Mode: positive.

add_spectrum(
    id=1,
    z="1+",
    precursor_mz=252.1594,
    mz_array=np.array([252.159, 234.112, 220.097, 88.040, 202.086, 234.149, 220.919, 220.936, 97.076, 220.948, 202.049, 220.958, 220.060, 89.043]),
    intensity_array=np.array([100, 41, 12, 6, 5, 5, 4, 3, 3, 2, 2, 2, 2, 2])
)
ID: Best ion formula, uncertain: C14H22NO3+. Observed at 1.9 min.

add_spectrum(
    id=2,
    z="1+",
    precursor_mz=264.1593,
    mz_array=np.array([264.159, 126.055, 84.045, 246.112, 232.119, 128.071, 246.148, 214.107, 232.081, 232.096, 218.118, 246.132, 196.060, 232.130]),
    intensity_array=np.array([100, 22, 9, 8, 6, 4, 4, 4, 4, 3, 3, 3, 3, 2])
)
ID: Best ion formula, uncertain: C15H22NO3+. A better scan would help confirm this. Estimated probability 0.87. Observed at 1.9 min.
Peaks:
- 84.045: C4H6NO+ loss of C11H16O2
- 126.055: C6H8NO2+ loss of C9H14O
- 128.071: C6H10NO2+ loss of C9H12O
- 218.118: C13H16NO2+ loss of C2H6O
- 264.159: precursor

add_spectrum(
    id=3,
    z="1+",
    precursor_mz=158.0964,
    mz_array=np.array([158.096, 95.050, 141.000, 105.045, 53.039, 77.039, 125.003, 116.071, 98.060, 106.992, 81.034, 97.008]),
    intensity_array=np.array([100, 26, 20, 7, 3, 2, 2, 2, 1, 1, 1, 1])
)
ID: Low-mass fragments fit 77.039 C6H5+. Observed at 2.0 min.

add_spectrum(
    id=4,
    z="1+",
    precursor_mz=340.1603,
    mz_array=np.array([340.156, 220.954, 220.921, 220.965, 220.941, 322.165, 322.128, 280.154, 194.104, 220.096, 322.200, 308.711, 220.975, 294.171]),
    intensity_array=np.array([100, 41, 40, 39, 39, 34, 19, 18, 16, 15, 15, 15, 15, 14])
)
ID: Best ion formula, uncertain: C13H26NO9+. This ion alone may not settle the call. Observed at 2.0 min.

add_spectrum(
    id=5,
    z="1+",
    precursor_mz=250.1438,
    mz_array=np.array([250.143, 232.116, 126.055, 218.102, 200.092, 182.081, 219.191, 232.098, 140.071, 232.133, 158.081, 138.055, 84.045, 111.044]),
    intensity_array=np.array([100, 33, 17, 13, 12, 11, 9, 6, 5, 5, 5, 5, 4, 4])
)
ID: Ion formula C14H20NO3+; adduct and structure open. Observed at 2.0 min.

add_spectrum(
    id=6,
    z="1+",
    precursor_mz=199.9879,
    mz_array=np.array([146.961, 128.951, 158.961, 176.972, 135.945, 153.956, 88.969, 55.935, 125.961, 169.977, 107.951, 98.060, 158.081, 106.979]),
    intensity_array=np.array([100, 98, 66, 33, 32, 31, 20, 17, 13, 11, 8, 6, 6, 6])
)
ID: Reads as inorganic or metal-containing ion. Estimated probability 0.80. Observed at 2.0 min.

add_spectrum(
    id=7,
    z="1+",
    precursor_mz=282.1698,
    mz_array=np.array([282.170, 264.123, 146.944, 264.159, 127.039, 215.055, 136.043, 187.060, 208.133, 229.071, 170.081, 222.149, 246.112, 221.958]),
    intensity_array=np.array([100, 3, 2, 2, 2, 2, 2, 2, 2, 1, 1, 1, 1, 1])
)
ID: Ion formula C15H24NO4+; adduct and structure open. Observed at 2.0 min.

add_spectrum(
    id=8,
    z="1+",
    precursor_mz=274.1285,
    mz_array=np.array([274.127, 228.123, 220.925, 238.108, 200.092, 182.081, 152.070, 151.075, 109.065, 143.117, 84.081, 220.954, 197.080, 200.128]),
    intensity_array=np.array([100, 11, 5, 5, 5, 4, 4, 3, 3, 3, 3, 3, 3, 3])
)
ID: Mass differences fit 2 H2O to 238.108, CH2O2 to 228.123. Low-mass fragments fit 109.065 C7H9O+, 84.081 C5H10N+. Commonly read as 84.081 (lysine or pipecolate immonium), though other structures fit. Observed at 2.0 min.

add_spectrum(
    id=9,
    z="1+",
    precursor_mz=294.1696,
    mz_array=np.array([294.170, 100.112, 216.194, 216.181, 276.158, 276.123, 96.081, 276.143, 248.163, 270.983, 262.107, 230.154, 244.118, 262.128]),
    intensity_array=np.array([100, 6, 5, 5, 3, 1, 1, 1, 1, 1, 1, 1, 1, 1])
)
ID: Best ion formula, uncertain: C16H24NO4+. Observed at 2.0 min.

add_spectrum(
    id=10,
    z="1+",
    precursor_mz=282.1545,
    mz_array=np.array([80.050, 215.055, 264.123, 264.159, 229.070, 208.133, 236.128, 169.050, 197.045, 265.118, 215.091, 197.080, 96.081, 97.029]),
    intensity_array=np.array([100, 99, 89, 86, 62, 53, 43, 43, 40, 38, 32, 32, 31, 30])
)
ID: Best ion formula, uncertain: C11H24NO7+. This ion alone may not settle the call. Observed at 2.0 min.

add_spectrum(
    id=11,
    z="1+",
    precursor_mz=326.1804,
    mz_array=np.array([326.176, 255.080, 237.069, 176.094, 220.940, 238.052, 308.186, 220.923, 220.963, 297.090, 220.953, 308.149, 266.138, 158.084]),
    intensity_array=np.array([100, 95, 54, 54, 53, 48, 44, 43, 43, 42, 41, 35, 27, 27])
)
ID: Not annotated. Observed at 2.0 min.

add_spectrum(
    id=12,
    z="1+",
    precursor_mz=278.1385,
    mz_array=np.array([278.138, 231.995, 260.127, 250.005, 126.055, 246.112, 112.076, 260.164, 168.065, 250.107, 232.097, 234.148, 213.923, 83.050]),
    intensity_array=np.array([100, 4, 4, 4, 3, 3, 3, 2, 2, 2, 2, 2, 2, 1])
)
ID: Best ion formula, uncertain: C15H20NO4+. Observed at 2.0 min.

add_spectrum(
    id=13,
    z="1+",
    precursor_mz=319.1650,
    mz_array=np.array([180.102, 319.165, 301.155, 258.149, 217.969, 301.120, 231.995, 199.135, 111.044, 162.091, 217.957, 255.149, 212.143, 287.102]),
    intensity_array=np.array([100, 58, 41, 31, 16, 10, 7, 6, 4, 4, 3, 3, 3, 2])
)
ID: Ion C17H23N2O4+, likely [M+H]+ of C17H22N2O4; structure open. Estimated probability 0.86. Observed at 2.0 min.
Peaks:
- 180.102: C10H14NO2+ loss of C7H9NO2
- 258.149: C16H20NO2+ loss of CH3NO2
- 301.155: C17H21N2O3+ loss of H2O
- 319.165: precursor
Structure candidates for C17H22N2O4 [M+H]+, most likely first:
- Cc1c(C(=O)O)[nH]c(C(C)(C)c2[nH]c(C(=O)O)c(C)c2C)c1C (15%)
- not listed (85%)

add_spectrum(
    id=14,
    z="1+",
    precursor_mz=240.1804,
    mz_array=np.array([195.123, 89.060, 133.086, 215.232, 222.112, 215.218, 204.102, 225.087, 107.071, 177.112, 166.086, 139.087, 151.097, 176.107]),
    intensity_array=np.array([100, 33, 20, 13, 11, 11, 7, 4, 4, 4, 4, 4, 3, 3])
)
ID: Ion C10H26NO5+, likely [M+NH4]+ of C10H22O5; structure open. Estimated probability 0.81. Observed at 2.0 min.
Peaks:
- 89.060: C4H9O2+ loss of C6H17NO3
- 195.123: C8H19O5+ loss of C2H7N
Structure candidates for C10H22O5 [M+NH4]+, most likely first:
- 3,6,9,12-Tetraoxatetradecan-1-ol, CCOCCOCCOCCOCCO (49%)
- not listed (51%)

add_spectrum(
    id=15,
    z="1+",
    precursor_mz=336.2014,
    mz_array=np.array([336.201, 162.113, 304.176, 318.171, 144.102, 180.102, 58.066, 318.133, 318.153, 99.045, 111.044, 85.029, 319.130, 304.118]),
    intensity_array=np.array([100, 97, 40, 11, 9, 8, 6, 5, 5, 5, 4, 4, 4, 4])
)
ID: Best ion formula, uncertain: C15H30NO7+. Estimated probability 0.78. Observed at 2.0 min.
Peaks:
- 58.066: C3H8N+
- 85.029: C4H5O2+
- 99.045: C5H7O2+
- 111.044: C6H7O2+
- 144.102: C7H14NO2+ loss of C8H16O5
- 162.113: C7H16NO3+ loss of C8H14O4
- 180.102: C10H14NO2+ loss of C5H16O5
- 304.176: C14H26NO6+ loss of CH4O
- 336.201: precursor

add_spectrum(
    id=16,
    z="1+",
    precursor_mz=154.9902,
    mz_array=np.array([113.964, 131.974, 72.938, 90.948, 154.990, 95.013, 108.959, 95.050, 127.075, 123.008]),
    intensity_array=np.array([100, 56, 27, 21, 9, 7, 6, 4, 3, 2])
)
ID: Reads as inorganic or metal-containing ion. Estimated probability 0.80. Observed at 2.0 min.

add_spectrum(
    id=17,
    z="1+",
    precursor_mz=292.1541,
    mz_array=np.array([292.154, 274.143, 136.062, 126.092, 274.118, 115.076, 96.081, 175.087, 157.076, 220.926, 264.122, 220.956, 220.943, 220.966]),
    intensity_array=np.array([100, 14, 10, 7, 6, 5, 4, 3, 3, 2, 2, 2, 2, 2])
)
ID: Best ion formula, uncertain: C16H22NO4+. Observed at 2.1 min.

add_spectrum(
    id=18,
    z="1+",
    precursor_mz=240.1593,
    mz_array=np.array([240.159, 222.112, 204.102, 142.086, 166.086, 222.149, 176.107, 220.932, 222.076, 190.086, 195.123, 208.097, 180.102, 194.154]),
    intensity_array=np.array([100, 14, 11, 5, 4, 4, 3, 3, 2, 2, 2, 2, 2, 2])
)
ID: Best ion formula, uncertain: C13H22NO3+. Observed at 2.1 min.

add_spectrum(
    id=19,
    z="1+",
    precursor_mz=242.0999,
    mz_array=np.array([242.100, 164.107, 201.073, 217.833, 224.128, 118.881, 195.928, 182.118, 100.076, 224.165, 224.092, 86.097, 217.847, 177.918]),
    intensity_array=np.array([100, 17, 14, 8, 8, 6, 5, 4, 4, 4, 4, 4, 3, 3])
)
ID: Ion formula C9H17NNaO5+; adduct and structure open. This ion alone may not settle the call. Observed at 2.1 min.

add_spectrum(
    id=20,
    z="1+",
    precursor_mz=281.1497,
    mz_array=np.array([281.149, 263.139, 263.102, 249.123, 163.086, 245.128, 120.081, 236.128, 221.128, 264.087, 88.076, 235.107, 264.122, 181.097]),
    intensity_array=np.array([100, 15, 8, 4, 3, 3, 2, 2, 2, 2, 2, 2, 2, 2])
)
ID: Best ion formula, uncertain: C14H21N2O4+. Estimated probability 0.54. Observed at 2.1 min.
Peaks:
- 88.076: C4H10NO+ loss of C10H11NO3
- 120.081: C8H10N+ loss of C6H11NO4
- 163.086: C9H11N2O+ loss of C5H10O3
- 181.097: C9H13N2O2+ loss of C5H8O2
- 221.128: C12H17N2O2+ loss of C2H4O2
- 235.107: C12H15N2O3+ loss of C2H6O
- 236.128: C13H18NO3+ loss of CH3NO
- 245.128: C14H17N2O2+ loss of 2 H2O
- 249.123: C13H17N2O3+ loss of CH4O
- 263.139: C14H19N2O3+ loss of H2O
- 281.149: precursor

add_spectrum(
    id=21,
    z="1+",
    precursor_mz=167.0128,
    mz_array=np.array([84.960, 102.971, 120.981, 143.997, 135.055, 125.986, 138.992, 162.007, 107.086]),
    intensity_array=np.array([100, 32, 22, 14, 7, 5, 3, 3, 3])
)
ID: Reads as inorganic or metal-containing ion. Estimated probability 0.80. Observed at 2.1 min.

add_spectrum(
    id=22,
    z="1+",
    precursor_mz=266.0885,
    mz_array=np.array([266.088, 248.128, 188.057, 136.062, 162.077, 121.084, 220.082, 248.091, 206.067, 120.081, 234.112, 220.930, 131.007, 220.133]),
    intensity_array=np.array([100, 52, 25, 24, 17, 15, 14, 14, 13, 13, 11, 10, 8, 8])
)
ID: Ion C10H12N5O4+, likely [M+H]+ of C10H11N5O4; structure open. Observed at 2.1 min.

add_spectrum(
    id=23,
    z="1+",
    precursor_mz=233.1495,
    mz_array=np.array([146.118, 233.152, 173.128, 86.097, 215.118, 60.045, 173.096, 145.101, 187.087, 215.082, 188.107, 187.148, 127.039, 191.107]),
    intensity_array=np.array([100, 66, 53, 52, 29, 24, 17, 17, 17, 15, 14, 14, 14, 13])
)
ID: Ion C10H21N2O4+, likely [M+H]+ of C10H20N2O4; structure open. Class: Carboxylic acids and derivatives. Estimated probability 0.80. Observed at 2.1 min.
Peaks:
- 60.045: C2H6NO+ loss of C8H15NO3
- 86.097: C5H12N+ loss of C5H9NO4
- 127.039: C6H7O3+ loss of C4H14N2O
- 146.118: C7H16NO2+ loss of C3H5NO2
- 173.128: C8H17N2O2+ loss of C2H4O2
- 233.152: precursor
Structure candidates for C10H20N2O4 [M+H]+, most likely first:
- CCC(C)C(NC(=O)C(N)CO)C(=O)OC (in silico) (5%)
- COC(=O)C(CC(C)C)NC(=O)C(N)CO (in silico) (5%)
- not listed (90%)

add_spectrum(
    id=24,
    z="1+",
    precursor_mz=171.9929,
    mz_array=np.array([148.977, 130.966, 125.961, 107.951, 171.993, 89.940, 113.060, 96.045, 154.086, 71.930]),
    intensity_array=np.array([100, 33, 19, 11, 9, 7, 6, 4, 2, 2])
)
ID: Reads as inorganic or metal-containing ion. Estimated probability 0.80. Observed at 2.1 min.

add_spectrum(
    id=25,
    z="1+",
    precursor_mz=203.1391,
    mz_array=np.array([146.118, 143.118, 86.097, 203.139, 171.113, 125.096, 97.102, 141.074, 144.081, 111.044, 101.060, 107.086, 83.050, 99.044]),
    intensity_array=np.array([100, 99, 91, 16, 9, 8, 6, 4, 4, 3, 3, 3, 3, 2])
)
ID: Tentatively methyl (2S)-2-[(2-aminoacetyl)amino]-4-methylpentanoate, COC(=O)C(CC(C)C)NC(=O)CN or a related isomer (C9H18N2O3, [M+H]+). Estimated probability 0.52. Observed at 2.2 min.
Peaks:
- 86.097: C5H12N+ loss of C4H7NO3
- 97.102: C7H13+ loss of C2H6N2O3
- 125.096: C8H13O+ loss of CH6N2O2
- 143.118: C7H15N2O+ loss of C2H4O2
- 146.118: C7H16NO2+ loss of C2H3NO
- 171.113: C8H15N2O2+ loss of CH4O
- 203.139: precursor
Structure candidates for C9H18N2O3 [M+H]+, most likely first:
- methyl (2S)-2-[(2-aminoacetyl)amino]-4-methylpentanoate, COC(=O)C(CC(C)C)NC(=O)CN (38%)
- methyl (2S,3S)-2-[(2-aminoacetyl)amino]-3-methylpentanoate, CCC(C)C(NC(=O)CN)C(=O)OC (3%)
- not listed (59%)

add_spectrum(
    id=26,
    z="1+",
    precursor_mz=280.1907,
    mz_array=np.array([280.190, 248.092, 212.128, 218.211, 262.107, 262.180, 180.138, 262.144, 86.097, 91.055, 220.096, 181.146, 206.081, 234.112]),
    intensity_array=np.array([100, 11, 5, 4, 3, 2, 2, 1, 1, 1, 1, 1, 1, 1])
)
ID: Best ion formula, uncertain: C16H26NO3+. Observed at 2.2 min.

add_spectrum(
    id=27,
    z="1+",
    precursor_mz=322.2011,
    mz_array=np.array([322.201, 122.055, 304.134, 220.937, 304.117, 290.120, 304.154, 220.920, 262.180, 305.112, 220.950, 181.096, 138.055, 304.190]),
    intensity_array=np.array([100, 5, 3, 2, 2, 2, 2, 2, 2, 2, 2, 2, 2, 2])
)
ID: Ion formula C18H28NO4+; adduct and structure open. A better scan would help confirm this. Observed at 2.2 min.

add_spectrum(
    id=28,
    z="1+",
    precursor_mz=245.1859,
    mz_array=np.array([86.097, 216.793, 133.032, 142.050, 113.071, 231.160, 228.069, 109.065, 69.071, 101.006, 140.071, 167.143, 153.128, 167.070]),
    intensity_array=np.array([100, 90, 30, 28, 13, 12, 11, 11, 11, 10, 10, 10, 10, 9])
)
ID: Best ion formula, uncertain: C12H25N2O3+. Observed at 2.2 min.

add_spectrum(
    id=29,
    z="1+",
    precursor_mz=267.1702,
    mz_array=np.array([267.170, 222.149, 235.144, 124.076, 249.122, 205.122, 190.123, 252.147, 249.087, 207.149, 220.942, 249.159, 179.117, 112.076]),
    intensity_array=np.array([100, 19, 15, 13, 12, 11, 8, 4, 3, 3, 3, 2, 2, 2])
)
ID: Best ion formula, uncertain: C14H23N2O3+. Estimated probability 0.65. Observed at 2.2 min.
Peaks:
- 112.076: C6H10NO+ loss of C8H13NO2
- 124.076: C7H10NO+ loss of C7H13NO2
- 179.117: C10H15N2O+ loss of C4H8O2
- 190.123: C12H16NO+ loss of C2H7NO2
- 205.122: C13H17O2+ loss of CH6N2O
- 207.149: C12H19N2O+ loss of C2H4O2
- 222.149: C13H20NO2+ loss of CH3NO
- 235.144: C13H19N2O2+ loss of CH4O
- 249.159: C14H21N2O2+ loss of H2O
- 252.147: C13H20N2O3+•
- 267.170: precursor

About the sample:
Source given for the study: environmental samples
This injection: extract: PPL solid-phase extraction; method: laboratory 8; material: marine dissolved organic matter, PPL extract
Data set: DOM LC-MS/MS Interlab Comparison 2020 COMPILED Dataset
